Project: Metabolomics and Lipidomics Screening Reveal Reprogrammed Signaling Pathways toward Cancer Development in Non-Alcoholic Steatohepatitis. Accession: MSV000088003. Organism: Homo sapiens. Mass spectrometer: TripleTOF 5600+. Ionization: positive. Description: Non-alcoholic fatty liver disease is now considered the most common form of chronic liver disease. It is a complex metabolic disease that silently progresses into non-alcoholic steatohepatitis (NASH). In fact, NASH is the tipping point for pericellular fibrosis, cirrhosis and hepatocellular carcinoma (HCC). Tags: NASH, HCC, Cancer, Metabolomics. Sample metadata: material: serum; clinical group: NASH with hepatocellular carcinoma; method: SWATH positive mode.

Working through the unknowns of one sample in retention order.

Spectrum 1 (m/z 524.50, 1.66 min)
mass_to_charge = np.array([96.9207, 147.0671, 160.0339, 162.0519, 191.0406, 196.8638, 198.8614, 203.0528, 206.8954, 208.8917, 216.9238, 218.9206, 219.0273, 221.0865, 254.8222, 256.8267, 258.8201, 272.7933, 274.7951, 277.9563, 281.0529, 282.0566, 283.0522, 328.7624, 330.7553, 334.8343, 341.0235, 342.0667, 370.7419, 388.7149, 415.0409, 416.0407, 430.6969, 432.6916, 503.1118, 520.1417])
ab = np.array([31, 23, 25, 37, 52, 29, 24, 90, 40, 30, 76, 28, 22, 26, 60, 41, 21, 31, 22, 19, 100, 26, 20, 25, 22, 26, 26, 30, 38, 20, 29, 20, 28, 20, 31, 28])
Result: Likely siloxane background ion. A better scan would help confirm this. (p = 0.93)

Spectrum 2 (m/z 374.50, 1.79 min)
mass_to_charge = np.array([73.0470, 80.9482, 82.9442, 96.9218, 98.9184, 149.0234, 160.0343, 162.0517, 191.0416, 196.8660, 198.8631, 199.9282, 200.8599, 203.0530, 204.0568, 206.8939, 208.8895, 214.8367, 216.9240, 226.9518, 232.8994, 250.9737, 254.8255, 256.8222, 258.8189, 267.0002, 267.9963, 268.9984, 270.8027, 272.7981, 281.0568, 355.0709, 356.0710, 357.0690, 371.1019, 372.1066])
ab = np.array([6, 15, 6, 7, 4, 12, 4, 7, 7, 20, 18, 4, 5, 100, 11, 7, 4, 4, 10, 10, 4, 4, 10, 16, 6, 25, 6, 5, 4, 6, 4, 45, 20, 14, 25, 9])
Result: Likely siloxane background ion. A better scan would help confirm this. (p = 0.93)

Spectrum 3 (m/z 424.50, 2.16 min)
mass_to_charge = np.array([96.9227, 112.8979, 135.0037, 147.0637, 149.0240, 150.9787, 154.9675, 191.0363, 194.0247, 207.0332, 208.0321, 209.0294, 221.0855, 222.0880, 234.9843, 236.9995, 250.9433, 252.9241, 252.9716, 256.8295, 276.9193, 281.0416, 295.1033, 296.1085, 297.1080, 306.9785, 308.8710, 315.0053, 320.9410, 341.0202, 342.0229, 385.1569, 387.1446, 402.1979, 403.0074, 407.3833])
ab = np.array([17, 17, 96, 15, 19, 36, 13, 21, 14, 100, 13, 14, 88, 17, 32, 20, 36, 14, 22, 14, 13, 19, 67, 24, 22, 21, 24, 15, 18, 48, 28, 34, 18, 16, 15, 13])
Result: Likely siloxane background ion. A better scan would help confirm this. (p = 0.93)

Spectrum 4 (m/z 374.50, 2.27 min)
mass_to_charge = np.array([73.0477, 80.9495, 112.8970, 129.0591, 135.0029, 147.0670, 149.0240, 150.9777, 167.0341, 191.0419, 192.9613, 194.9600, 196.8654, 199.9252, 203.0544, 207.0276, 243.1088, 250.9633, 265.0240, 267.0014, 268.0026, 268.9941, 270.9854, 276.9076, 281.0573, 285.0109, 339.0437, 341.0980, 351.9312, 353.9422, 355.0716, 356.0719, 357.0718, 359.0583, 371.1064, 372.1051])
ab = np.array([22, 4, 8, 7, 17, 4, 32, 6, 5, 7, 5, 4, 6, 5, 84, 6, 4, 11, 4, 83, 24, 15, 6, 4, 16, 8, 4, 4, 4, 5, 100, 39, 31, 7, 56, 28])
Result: Likely siloxane background ion. A better scan would help confirm this. (p = 0.93)

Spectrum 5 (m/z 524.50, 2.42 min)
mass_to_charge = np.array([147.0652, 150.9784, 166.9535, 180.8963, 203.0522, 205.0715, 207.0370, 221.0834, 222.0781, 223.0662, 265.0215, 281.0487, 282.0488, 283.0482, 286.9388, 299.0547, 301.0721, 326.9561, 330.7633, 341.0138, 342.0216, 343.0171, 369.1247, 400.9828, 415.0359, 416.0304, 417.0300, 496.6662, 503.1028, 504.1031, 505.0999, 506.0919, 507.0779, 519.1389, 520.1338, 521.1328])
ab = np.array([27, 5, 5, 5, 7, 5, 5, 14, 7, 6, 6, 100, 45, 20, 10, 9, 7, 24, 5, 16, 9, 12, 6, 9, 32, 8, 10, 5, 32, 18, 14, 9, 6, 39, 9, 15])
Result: Likely siloxane background ion. (p = 0.95)

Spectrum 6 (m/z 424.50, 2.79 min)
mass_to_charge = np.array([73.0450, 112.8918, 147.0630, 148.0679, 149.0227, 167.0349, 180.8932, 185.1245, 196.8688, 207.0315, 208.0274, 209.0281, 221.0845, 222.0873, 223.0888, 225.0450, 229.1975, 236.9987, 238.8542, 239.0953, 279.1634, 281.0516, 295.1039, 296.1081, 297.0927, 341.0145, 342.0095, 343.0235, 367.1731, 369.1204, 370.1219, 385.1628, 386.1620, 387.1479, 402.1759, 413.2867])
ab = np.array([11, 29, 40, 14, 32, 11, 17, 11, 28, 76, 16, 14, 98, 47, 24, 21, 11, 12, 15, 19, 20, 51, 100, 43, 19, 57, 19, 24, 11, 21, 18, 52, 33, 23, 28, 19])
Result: Likely siloxane background ion. (p = 0.95)

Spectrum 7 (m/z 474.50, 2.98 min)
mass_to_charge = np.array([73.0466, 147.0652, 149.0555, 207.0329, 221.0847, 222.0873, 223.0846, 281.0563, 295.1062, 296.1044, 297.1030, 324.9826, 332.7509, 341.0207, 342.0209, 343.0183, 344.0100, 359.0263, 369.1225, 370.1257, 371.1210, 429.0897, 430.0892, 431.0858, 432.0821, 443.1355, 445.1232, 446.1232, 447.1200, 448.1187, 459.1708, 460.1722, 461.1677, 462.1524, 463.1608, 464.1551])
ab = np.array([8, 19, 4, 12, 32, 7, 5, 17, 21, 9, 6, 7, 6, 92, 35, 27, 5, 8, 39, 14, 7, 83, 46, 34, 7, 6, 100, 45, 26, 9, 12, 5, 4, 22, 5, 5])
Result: Likely siloxane background ion. A better scan would help confirm this. (p = 0.93)

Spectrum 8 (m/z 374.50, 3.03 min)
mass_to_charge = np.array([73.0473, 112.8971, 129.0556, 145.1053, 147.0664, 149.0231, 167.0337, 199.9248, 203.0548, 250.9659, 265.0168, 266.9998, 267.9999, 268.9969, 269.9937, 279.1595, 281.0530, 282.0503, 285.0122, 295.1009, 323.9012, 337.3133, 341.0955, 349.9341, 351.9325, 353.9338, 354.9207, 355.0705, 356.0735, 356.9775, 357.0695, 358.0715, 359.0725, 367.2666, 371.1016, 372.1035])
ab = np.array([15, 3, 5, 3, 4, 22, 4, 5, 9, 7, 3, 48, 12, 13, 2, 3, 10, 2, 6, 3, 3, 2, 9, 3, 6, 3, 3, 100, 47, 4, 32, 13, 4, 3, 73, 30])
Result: Likely siloxane background ion. (p = 0.95)

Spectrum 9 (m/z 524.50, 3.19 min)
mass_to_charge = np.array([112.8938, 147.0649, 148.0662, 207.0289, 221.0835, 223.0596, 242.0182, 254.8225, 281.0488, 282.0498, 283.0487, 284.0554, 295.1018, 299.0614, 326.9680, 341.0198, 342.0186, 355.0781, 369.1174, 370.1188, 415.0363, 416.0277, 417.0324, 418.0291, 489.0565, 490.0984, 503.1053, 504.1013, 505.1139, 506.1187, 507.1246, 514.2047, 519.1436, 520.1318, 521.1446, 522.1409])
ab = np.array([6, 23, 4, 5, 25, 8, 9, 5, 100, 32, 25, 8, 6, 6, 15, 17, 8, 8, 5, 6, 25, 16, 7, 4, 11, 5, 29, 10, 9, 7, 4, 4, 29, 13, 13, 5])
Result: Likely siloxane background ion. (p = 0.95)

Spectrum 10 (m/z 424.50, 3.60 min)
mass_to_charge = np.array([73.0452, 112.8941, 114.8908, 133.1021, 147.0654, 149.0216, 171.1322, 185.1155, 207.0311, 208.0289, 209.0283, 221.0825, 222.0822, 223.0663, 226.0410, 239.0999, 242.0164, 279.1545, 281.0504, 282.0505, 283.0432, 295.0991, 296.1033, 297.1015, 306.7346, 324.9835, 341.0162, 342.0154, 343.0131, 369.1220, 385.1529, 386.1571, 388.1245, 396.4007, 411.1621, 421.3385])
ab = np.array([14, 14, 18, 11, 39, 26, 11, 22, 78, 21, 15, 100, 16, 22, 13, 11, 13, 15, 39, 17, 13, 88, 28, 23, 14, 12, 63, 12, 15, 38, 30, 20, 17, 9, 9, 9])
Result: Likely siloxane background ion. (p = 0.95)

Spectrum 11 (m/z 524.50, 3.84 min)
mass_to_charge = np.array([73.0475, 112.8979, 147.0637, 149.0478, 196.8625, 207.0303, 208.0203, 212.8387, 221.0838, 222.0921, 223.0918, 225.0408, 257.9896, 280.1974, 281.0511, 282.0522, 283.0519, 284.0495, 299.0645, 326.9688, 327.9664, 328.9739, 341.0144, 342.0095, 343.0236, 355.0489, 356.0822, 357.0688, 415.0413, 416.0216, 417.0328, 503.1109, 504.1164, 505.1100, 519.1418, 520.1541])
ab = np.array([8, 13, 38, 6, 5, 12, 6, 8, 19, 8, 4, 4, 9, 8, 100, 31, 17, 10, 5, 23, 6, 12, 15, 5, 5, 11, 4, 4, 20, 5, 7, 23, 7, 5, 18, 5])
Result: Likely siloxane background ion. (p = 0.95)

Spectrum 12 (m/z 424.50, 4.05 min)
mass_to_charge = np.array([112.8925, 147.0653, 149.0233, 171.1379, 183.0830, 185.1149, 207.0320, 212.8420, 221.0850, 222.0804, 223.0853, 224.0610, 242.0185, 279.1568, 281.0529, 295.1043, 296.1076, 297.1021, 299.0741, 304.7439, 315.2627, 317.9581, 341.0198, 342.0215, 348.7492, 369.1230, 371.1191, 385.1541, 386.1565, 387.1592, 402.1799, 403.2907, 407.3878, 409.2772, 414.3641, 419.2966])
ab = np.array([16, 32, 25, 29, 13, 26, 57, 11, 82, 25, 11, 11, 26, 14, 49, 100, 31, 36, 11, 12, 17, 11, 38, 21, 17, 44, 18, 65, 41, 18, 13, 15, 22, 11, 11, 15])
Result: Likely siloxane background ion. (p = 0.95)

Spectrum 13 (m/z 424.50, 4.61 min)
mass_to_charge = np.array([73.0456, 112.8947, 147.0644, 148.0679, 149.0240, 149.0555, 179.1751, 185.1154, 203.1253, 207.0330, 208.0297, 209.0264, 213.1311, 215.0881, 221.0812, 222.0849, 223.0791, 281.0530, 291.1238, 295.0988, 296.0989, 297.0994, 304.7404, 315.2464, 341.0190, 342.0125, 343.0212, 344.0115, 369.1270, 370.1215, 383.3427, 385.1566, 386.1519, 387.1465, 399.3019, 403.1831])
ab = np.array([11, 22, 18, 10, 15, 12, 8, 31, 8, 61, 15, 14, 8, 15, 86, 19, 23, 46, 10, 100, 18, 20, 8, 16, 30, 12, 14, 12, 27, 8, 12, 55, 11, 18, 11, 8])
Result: Likely siloxane background ion. (p = 0.95)

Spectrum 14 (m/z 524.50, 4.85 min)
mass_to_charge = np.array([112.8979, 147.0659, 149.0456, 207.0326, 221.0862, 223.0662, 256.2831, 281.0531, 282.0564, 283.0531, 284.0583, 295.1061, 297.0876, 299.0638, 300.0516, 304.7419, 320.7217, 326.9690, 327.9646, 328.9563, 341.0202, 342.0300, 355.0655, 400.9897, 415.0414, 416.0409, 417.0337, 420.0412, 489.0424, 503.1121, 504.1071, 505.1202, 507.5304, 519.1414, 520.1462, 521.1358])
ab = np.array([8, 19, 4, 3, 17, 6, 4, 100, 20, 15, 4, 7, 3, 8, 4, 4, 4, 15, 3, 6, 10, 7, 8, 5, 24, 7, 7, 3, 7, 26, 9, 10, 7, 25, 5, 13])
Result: Likely siloxane background ion. (p = 0.95)

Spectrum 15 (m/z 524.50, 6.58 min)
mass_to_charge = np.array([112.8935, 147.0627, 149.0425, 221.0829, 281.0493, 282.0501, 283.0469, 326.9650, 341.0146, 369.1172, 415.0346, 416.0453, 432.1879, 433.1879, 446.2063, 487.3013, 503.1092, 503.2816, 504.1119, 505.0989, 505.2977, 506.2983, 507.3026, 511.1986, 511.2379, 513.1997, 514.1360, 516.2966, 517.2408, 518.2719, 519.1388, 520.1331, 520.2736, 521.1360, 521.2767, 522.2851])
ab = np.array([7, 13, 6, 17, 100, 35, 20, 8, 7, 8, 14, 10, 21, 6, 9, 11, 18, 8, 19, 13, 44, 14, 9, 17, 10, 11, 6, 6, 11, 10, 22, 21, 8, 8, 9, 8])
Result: Likely siloxane background ion. A better scan would help confirm this. (p = 0.93)
